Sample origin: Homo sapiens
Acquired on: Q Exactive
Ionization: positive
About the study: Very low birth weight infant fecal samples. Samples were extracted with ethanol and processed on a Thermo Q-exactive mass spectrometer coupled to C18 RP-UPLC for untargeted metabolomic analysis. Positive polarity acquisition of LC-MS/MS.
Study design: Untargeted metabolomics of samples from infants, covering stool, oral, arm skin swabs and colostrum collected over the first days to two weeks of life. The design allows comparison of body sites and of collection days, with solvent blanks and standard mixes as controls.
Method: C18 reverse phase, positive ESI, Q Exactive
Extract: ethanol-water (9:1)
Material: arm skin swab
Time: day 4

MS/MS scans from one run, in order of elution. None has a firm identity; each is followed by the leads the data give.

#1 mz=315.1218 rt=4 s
(105.034,17) (C7H5O+ benzoyl)
(149.060,100) (C9H9O2+ (piece *CCOC(=O)c1ccccc1))
(150.063,11)
Call: Likely Diethylene glycol dibenzoate, O=C(OCCOCCOC(=O)c1ccccc1)c1ccccc1 (C18H18O5, [M+H]+).
Ranked candidates for C18H18O5 [M+H]+: Diethylene glycol dibenzoate, O=C(OCCOCCOC(=O)c1ccccc1)c1ccccc1: 84% | something else: 16%

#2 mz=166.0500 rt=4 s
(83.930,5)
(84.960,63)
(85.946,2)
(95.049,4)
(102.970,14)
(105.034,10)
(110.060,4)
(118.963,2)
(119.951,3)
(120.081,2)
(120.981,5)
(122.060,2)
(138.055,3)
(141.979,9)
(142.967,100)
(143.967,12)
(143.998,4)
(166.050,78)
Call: Ion formula probably C8H8NO3+. This scan alone may not settle the call. Some main peaks are unassigned, so the spectrum may be mixed.

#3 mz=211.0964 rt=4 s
(80.948,5)
(105.034,72) (C7H5O+)
(106.037,5)
(149.060,100) (C9H9O2+)
(150.064,14)
(200.919,2)
Call: [M+H]+ of C11H14O4; a weak lead is 2-(2-Hydroxyethoxy)ethyl benzoate, O=C(OCCOCCO)c1ccccc1 or something close to it. Likely class: Benzene and substituted derivatives.
Ranked candidates for C11H14O4 [M+H]+: 2-(2-Hydroxyethoxy)ethyl benzoate, O=C(OCCOCCO)c1ccccc1: 44% | something else: 56%

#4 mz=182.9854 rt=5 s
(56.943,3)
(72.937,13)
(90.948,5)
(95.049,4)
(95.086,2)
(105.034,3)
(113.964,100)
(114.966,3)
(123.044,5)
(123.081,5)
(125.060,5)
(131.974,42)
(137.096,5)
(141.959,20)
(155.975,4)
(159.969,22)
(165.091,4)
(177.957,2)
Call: Reads as inorganic or metal-containing ion.

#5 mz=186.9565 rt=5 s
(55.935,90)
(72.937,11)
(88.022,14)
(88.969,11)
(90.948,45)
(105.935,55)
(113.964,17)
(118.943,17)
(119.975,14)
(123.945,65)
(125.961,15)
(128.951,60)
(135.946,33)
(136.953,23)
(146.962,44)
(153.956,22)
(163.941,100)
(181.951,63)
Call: Reads as inorganic or metal-containing ion.

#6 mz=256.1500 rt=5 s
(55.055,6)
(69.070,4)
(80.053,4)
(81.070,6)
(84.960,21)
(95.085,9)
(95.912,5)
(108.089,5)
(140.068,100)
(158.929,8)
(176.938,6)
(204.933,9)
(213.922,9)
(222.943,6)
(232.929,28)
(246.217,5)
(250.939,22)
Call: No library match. No confident formula. Low-mass fragments fit 55.055 C4H7+.

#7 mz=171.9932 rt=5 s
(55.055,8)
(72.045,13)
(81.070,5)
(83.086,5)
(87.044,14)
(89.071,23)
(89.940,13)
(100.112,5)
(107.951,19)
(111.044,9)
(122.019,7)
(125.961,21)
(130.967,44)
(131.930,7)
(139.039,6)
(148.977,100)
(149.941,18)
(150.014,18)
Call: Reads as inorganic or metal-containing ion.

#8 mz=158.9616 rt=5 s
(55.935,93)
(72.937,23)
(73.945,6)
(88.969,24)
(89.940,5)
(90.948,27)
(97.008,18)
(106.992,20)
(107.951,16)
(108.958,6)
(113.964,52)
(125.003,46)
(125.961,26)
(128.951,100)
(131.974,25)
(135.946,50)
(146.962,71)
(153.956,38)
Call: Reads as inorganic or metal-containing ion.

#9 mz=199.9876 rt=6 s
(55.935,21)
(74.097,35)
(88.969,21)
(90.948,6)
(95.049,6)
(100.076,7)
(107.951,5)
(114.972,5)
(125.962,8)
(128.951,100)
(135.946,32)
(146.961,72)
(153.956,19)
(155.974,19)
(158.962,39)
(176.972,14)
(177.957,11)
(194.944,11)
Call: Probably not a sample metabolite as such: iron adduct ion, FeC5H8N2O3+.

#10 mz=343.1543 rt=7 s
(89.060,2)
(105.034,71) (C7H5O+)
(106.037,4)
(163.076,100) (C10H11O2+)
(164.079,10)
Call: [M+H]+ of C20H22O5; best candidate, uncertain: Di(propylene glycol) dibenzoate, CC(COCC(C)OC(=O)c1ccccc1)OC(=O)c1ccccc1. Likely class: Benzene and substituted derivatives.
Ranked candidates for C20H22O5 [M+H]+: Di(propylene glycol) dibenzoate, CC(COCC(C)OC(=O)c1ccccc1)OC(=O)c1ccccc1: 61% | 2-(2-benzoyloxypropoxy)propyl benzoate, CC(COC(=O)c1ccccc1)OCC(C)OC(=O)c1ccccc1: 11% | 3-(3-benzoyloxypropoxy)propyl benzoate, O=C(OCCCOCCCOC(=O)c1ccccc1)c1ccccc1: 10% | 2-(1-benzoyloxypropan-2-yloxy)propyl benzoate, CC(COC(=O)c1ccccc1)OC(C)COC(=O)c1ccccc1: 9% | something else: 9%

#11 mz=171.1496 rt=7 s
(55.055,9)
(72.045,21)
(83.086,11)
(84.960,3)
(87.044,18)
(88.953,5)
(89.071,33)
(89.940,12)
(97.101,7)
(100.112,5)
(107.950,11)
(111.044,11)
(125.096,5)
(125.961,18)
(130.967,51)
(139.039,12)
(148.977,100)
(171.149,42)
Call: Ion formula probably C9H19N2O+. Some main peaks are unassigned, so the spectrum may be mixed.

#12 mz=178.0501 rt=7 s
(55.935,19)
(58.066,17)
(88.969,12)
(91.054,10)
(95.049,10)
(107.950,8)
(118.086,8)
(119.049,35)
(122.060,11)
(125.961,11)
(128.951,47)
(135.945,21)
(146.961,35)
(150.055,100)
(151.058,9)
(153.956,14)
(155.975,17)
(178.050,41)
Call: Ion formula probably C9H8NO3+.

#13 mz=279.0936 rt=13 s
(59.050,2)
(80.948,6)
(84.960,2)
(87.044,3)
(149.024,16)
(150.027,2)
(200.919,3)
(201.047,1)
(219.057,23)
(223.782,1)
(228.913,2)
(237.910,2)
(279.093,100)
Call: Composition C18H16OP+; not identified further. This scan alone may not settle the call.

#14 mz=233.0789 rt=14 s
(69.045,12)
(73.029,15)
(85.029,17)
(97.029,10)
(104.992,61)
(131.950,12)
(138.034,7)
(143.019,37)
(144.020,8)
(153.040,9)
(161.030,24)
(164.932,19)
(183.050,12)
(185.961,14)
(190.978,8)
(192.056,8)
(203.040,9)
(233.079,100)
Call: Ion formula probably C11H14NaO4+. This scan alone may not settle the call.

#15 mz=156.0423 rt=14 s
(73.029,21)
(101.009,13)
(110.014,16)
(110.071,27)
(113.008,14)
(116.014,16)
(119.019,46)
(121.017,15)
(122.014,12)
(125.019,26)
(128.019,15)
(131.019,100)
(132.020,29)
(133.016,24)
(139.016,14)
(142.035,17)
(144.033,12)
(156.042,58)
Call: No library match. No confident formula. Losses from the precursor: NH3 to 139.016. Low-mass fragments fit 73.029 C3H5O2+.

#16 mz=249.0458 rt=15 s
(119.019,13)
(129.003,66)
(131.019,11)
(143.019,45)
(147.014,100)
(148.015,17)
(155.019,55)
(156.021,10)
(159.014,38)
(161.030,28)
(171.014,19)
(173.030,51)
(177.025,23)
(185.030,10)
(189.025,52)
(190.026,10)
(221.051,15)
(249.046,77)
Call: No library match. Formula candidates: C6H9N4O7+ (87% of fragment height). Losses from the precursor: CO to 221.051, C2H4O2 to 189.025, CH2O2 + H2O to 185.030.

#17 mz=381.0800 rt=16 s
(85.029,32) (C4H5O2+)
(127.039,15) (C6H7O3+)
(143.019,22) (C2H7O7+)
(161.029,23)
(173.030,26) (C3H9O8+)
(181.019,21)
(187.018,22)
(190.024,18)
(191.039,45)
(196.024,18)
(200.044,100)
(203.037,19)
(211.028,15)
(217.029,17)
(232.034,16)
(241.040,19)
(261.046,34) (C6H13O11+)
(381.077,80) (C12H22KO11+ precursor)
Call: Ion formula probably C12H22KO11+. This scan alone may not settle the call.

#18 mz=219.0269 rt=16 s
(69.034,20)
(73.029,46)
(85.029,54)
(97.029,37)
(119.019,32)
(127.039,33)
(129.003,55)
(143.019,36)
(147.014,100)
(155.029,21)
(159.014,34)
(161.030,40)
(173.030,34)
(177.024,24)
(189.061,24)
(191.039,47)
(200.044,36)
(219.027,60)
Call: Ion formula probably C6H12KO6+. Some main peaks are unassigned, so the spectrum may be mixed.

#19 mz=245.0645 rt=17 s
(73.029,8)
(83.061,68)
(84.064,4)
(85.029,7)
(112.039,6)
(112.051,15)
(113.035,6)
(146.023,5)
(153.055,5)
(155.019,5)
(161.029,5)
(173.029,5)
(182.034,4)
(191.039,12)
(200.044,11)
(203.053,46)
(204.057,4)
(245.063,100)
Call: Ion formula probably C8H14NaO7+. This scan alone may not settle the call.

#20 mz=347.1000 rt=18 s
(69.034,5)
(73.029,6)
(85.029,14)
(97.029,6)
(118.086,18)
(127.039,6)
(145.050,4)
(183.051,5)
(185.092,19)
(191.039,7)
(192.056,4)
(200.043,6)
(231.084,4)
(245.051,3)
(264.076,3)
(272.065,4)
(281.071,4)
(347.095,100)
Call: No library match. No confident formula. Low-mass fragments fit 118.086 C5H12NO2+, 85.029 C4H5O2+, 73.029 C3H5O2+, 69.034 C4H5O+.

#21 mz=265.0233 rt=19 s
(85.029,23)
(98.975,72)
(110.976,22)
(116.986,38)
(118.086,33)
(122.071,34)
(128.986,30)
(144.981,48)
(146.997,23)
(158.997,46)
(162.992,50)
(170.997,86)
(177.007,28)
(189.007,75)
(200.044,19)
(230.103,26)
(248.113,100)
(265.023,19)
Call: Probably not a sample metabolite as such: calcium adduct ion, CaC7H13O8+. This scan alone may not settle the call.

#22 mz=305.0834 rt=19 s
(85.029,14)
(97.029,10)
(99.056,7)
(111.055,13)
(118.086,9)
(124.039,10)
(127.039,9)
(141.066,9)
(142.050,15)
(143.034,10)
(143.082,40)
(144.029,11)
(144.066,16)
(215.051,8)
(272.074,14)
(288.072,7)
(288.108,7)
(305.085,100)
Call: Ion formula probably C10H18NaO9+. This scan alone may not settle the call.

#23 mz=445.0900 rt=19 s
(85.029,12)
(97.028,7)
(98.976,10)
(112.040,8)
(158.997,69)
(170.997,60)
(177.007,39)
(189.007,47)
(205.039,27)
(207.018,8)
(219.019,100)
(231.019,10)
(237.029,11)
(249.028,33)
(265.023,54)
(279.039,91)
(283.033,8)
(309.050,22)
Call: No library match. Formula candidates: C17H21N2O10S+ (94% of fragment height). Low-mass fragments fit 112.040 C5H6NO2+, 85.029 C4H5O2+.

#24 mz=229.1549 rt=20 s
(58.066,1) (C3H8N+)
(60.081,3) (C3H10N+ protonated trimethylamine)
(70.065,11) (C4H8N+ pyrrolinium (proline/pyrrolidine immonium))
(86.060,1) (C4H8NO+)
(87.044,1) (C4H7O2+)
(98.060,1) (C5H8NO+)
(112.087,4)
(114.055,1) (C5H8NO2+)
(123.056,2) (C6H7N2O+)
(124.076,1) (C7H10NO+)
(139.050,2)
(141.066,4) (C6H9N2O2+)
(142.086,14) (C7H12NO2+)
(170.081,1) (C8H12NO3+)
(194.081,2)
(210.076,1)
(211.108,3)
(229.155,100) (C11H21N2O3+ precursor)
Call: Likely Tmap, CC(C(=O)N1CCCC1C(=O)[O-])[N+](C)(C)C (C11H21N2O3, [M]+).
Ranked candidates for C11H20N2O3 [M]+: Tmap, CC(C(=O)N1CCCC1C(=O)[O-])[N+](C)(C)C: 75% | something else: 25%

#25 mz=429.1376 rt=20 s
(84.026,1)
(85.029,1) (C4H5O2+)
(87.882,1)
(94.921,1)
(97.029,2) (C5H5O2+)
(115.039,1) (C5H7O3+)
(127.039,1) (C6H7O3+)
(136.061,1)
(143.002,1)
(185.042,3) (C6H10NaO5+)
(205.048,10) (C9H10NaO4+)
(266.076,1)
(267.084,16) (C11H16NaO6+)
(268.087,1)
(279.765,1)
(315.842,1)
(332.943,1)
(429.137,100) (C17H26NaO11+ precursor)
Call: [M+Na]+ of C17H26O11; a weak lead is COc1cc(C(O)C(O)CO)cc(OC)c1OC1OC(CO)C(O)C(O)C1O or something close to it. Likely class: Organooxygen compounds.
Ranked candidates for C17H26O11 [M+Na]+: COc1cc(C(O)C(O)CO)cc(OC)c1OC1OC(CO)C(O)C(O)C1O: 68% | something else: 32%
